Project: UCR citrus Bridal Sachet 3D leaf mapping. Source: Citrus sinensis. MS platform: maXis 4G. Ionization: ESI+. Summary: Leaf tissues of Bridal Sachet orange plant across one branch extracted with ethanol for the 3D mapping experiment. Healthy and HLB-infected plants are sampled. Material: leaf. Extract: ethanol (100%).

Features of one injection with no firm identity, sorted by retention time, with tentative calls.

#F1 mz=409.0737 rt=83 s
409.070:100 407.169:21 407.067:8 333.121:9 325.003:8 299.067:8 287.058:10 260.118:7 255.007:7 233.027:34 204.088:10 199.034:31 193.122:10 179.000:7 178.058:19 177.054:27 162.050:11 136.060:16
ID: Best ion formula, uncertain: C16H18NaO11+. A better scan would help confirm this.

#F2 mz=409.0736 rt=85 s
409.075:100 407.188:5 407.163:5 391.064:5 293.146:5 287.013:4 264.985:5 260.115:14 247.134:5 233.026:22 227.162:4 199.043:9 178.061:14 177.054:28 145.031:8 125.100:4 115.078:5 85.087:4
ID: Best ion formula, uncertain: C16H18NaO11+. A better scan would help confirm this.

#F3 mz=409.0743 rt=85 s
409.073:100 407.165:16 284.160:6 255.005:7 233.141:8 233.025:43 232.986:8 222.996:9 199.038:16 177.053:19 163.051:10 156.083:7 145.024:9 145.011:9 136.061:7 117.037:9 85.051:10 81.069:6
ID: Ion formula C16H18NaO11+; adduct and structure open. A better scan would help confirm this.

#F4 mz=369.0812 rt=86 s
367.132:10 323.178:7 281.099:9[C14H17O6+ loss of C2O4] 281.032:7 263.132:10 209.063:12 205.145:7 178.059:7 177.054:100[C10H9O3+] 169.004:7 153.129:8 153.043:7 145.048:12[C6H9O4+] 145.027:15[C9H5O2+] 134.045:8 130.088:8 118.093:8 89.056:9
ID: Best ion formula, uncertain: C16H17O10+. Confidence 0.63.

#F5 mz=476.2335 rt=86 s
476.236:31[C18H38NO13+ precursor] 459.259:4 416.699:3 319.132:15 298.157:17 297.154:100[C12H25O8+] 297.103:3 269.154:3 261.074:3 251.153:10 209.109:3 177.113:5[C8H17O4+] 175.092:6 166.115:3 133.086:9[C6H13O3+] 131.069:5[C6H11O3+] 103.038:13[C4H7O3+] 89.059:13[C4H9O2+]
ID: Best ion formula, uncertain: C18H38NO13+. Confidence 0.71.
Candidates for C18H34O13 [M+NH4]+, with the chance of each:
  O=C(O)COCCOCCOCCOCCOCCOC1OC(CO)C(O)C(O)C1O (in silico) 0.12
  not listed 0.88

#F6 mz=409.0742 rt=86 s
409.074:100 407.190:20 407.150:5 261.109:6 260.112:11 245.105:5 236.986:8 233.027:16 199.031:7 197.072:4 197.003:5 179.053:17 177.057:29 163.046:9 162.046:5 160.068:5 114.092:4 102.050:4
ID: Best ion formula, uncertain: C16H18NaO11+. A better scan would help confirm this.

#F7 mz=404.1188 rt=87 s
386.233:2 334.050:2 295.044:2 260.112:5 259.107:13 258.037:3 241.117:3 235.999:3 226.142:3 223.137:4 209.080:3 179.043:2 178.057:9 177.054:100[C10H9O3+ feruloyl acylium] 162.026:4 146.031:3 145.028:11[C9H5O2+] 116.017:2
ID: [M+NH4]+ of C16H18O11, probably O-Feruloylgalactaric acid, COc1cc(C=CC(=O)OC(C(=O)O)C(O)C(O)C(O)C(=O)O)ccc1O. Confidence 0.77.
Candidates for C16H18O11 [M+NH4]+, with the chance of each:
  O-Feruloylgalactaric acid, COc1cc(C=CC(=O)OC(C(=O)O)C(O)C(O)C(O)C(=O)O)ccc1O 0.77
  not listed 0.23

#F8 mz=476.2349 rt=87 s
476.234:45[C18H38NO13+ precursor] 319.108:9 299.164:12 298.158:31 297.154:100[C12H25O8+] 282.073:9 279.120:10 251.159:13 239.142:9[C17H19O+] 218.109:9 209.102:11[C8H17O6+] 177.110:19[C8H17O4+] 177.066:13 147.068:15 147.043:8[C9H7O2+] 133.086:13[C6H13O3+] 127.075:18[C7H11O2+] 103.039:15[C4H7O3+]
ID: Best ion formula, uncertain: C18H38NO13+. A better scan would help confirm this. Confidence 0.70.

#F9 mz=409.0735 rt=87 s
409.075:100[C16H18NaO11+ precursor] 407.191:7 407.172:7 407.102:5 331.128:5 281.098:6 233.026:11 217.072:6[C9H13O6+] 199.039:17[C12H7O3+] 187.145:6 179.052:5 177.055:30[C10H9O3+] 177.025:5 170.088:5 162.056:6 162.045:5 145.029:6[C9H5O2+] 105.027:6
ID: Best ion formula, uncertain: C16H18NaO11+. A better scan would help confirm this. Confidence 0.82.
Candidates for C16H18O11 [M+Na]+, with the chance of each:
  O-Feruloylgalactaric acid, COc1cc(C=CC(=O)OC(C(=O)O)C(O)C(O)C(O)C(=O)O)ccc1O 0.14
  not listed 0.86

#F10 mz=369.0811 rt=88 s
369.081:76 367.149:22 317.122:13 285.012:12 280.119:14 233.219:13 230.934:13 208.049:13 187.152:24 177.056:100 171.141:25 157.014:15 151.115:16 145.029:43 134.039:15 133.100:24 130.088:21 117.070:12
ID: Best ion formula, uncertain: C16H17O10+. A better scan would help confirm this.

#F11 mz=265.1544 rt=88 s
265.153:33[C14H21N2O3+ precursor] 263.007:3 248.135:10 199.113:3 195.065:3 178.054:9 177.054:100[C10H9O3+ loss of C4H12N2] 163.052:3 149.061:3 146.033:6 145.029:16[C9H5O2+] 144.998:3 121.068:6 121.027:3 118.040:4 117.050:3 117.032:8[C8H5O+] 89.041:3
ID: Tentatively Feruloylputrescine, COc1cc(C=CC(=O)NCCCCN)ccc1O (C14H20N2O3, [M+H]+). Likely class: Cinnamic acids and derivatives. Confidence 0.52.
Candidates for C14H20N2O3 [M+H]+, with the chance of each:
  Feruloylputrescine, COc1cc(C=CC(=O)NCCCCN)ccc1O 0.52
  COc1ccc(C=CC(=O)NCCCCN)cc1O 0.14
  not listed 0.34

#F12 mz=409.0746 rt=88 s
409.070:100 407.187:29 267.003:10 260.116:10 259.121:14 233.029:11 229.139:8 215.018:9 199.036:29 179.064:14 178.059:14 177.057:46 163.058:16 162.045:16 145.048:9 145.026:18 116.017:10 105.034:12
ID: Best ion formula, uncertain: C16H18NaO11+. A better scan would help confirm this.

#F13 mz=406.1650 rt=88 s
331.129:8[C22H19O3+ loss of C2H5NO2] 286.102:3 277.118:4 260.111:7 259.112:31[C19H15O+] 233.024:4 216.063:3 210.093:3 199.035:4 178.057:3 177.054:100[C10H9O3+] 162.018:9 156.087:6 149.057:4 145.028:16[C9H5O2+] 127.037:4[C6H7O3+] 121.065:3 84.044:6[C4H6NO+]
ID: Ion formula C24H24NO5+; adduct and structure open. A better scan would help confirm this. Confidence 0.91.

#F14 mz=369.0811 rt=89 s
369.080:30[C16H17O10+ precursor] 367.130:11 362.718:9 305.144:10 266.082:8 263.119:9 245.094:10 215.029:9 208.094:9 195.077:10 178.061:15 177.055:100[C10H9O3+] 177.008:12 171.136:22 153.139:8 147.036:10 145.029:28[C9H5O2+] 127.034:11
ID: Ion C16H17O10+, likely [M+H]+ of C16H16O10; structure open. A better scan would help confirm this. Confidence 0.74.

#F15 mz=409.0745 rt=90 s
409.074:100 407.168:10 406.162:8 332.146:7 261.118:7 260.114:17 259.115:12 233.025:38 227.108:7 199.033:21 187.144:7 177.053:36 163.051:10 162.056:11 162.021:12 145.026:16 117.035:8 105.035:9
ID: Ion formula C16H18NaO11+; adduct and structure open. A better scan would help confirm this.

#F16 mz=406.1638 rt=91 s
406.164:24[C24H24NO5+ precursor] 331.136:6 313.123:3 277.120:8[C19H17O2+] 260.109:8 259.112:33[C19H15O+] 233.028:7 179.052:4 178.057:6 177.054:100[C10H9O3+] 174.097:10 162.025:5 157.068:5 156.085:8 145.029:21[C9H5O2+] 144.014:4 139.058:3 130.070:3
ID: Ion formula C24H24NO5+; adduct and structure open. A better scan would help confirm this. Confidence 0.91.

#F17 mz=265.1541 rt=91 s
265.155:19[C14H21N2O3+ precursor] 249.001:7 248.132:9 177.055:100[C10H9O3+ feruloyl acylium] 174.900:4 163.059:5 161.008:5 159.058:7 146.030:7 145.030:9 134.094:6[C9H12N+] 117.075:5 117.031:5 104.040:4 103.044:4
ID: [M+H]+ of C14H20N2O3, probably Feruloylputrescine, COc1cc(C=CC(=O)NCCCCN)ccc1O. A better scan would help confirm this. Confidence 0.74.
Candidates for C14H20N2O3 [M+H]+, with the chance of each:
  Feruloylputrescine, COc1cc(C=CC(=O)NCCCCN)ccc1O 0.74
  not listed 0.26

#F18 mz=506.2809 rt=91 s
506.277:28[C20H44NO13+ precursor] 349.196:3 335.049:3 328.205:14 327.200:100[C14H31O8+] 309.097:4 287.140:3 273.072:4 263.094:4 239.152:5 219.016:5 207.063:3 198.072:4 177.116:6 177.055:4 133.085:20[C6H13O3+] 111.052:3 89.060:5[C4H9O2+]
ID: Ion C20H44NO13+, likely [M+NH4]+ of C20H40O13; structure open. Confidence 0.88.
Candidates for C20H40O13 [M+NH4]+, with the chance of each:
  OCCOCCOCCOCCOCCOCCOCCOC1OC(CO)C(O)C(O)C1O (in silico) 0.20
  not listed 0.80

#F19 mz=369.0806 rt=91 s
369.079:6[C16H17O10+ precursor] 305.125:6 267.002:5 215.023:4 209.114:5 189.089:4[C12H13O2+] 179.067:4 178.058:13 177.053:100[C10H9O3+] 171.137:6 160.987:5 149.058:6[C9H9O2+] 145.029:20[C9H5O2+] 130.085:8 127.038:5[C6H7O3+] 117.032:11[C8H5O+] 105.016:6 97.066:5
ID: Ion C16H17O10+, likely [M+H]+ of C16H16O10; structure open. Confidence 0.80.

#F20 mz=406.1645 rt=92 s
406.167:32[C24H24NO5+ precursor] 331.140:9 313.115:5 285.122:4 261.109:5[C15H17O4+] 259.109:56[C19H15O+] 233.028:8 216.072:7 199.040:6 179.048:6[C13H7O+] 178.059:10 177.054:100[C10H9O3+] 174.097:12 162.023:11 156.083:8 145.051:4 145.028:11[C9H5O2+] 142.027:4
ID: Ion formula C24H24NO5+; adduct and structure open. A better scan would help confirm this. Confidence 0.91.

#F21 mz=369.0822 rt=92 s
369.085:10 343.029:9 305.135:9 276.105:9 263.126:25 207.068:12 192.041:8 187.130:12 178.056:10 177.056:100[C10H9O3+] 153.125:17 151.117:9 145.051:11 145.030:32 117.033:8[C8H5O+] 95.084:8[C7H11+] 85.029:15[C4H5O2+] 81.068:14[C6H9+]
ID: Ion C16H17O10+, likely [M+H]+ of C16H16O10; structure open. A better scan would help confirm this. Confidence 0.74.

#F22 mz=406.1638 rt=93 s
406.164:60[C24H24NO5+ precursor] 331.131:13[C22H19O3+ loss of C2H5NO2] 260.114:11 259.110:80[C19H15O+] 233.028:12 216.067:6 199.036:9 179.049:12[C13H7O+] 178.063:16[C13H8N+] 177.054:100[C10H9O3+] 174.098:9 162.022:13 157.069:6 156.099:6 145.029:21[C9H5O2+] 144.013:5 130.049:14[C5H8NO3+] 117.033:5[C8H5O+]
ID: Ion formula C24H24NO5+; adduct and structure open. A better scan would help confirm this. Confidence 0.91.

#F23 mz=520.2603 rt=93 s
520.263:53[C20H42NO14+ precursor] 468.209:5[C19H34NO12+ loss of CH8O2] 467.223:6 363.169:11 342.185:23 341.181:100[C14H29O9+] 295.173:7[C13H27O7+] 240.087:5[C11H14NO5+] 222.149:5[C13H20NO2+] 207.067:9 177.113:10[C8H17O4+] 177.058:6 147.042:5[C9H7O2+] 133.087:15[C6H13O3+] 121.050:6[C4H9O4+] 103.041:7 91.043:6 87.042:9
ID: Best ion formula, uncertain: C20H42NO14+. A better scan would help confirm this. Confidence 0.73.
Candidates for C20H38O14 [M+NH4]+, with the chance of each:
  O=C(O)COCCOCCOCCOCCOCCOCCOC1OC(CO)C(O)C(O)C1O (in silico) 0.10
  not listed 0.90

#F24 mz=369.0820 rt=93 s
367.139:11 350.053:7 305.089:11 207.063:14[C11H11O4+] 206.114:7 201.988:7 187.021:8 182.080:10 177.054:100[C10H9O3+] 177.006:7 169.117:9 153.129:19 150.036:13 145.030:33 144.990:7 127.044:8 118.037:7 85.029:7[C4H5O2+]
ID: Ion C16H17O10+, likely [M+H]+ of C16H16O10; structure open. A better scan would help confirm this. Confidence 0.74.

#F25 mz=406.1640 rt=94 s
406.162:64[C24H24NO5+ precursor] 331.129:15[C22H19O3+ loss of C2H5NO2] 313.120:7[C22H17O2+ loss of C2H7NO3] 277.124:12[C19H17O2+] 261.104:7 260.103:11 259.111:100[C19H15O+] 233.031:5 216.069:3 179.051:5 178.058:4 177.054:69[C10H9O3+] 174.093:14 162.021:15 157.071:3 156.085:7 145.024:6 144.012:4
ID: Ion formula C24H24NO5+; adduct and structure open. A better scan would help confirm this. Confidence 0.91.
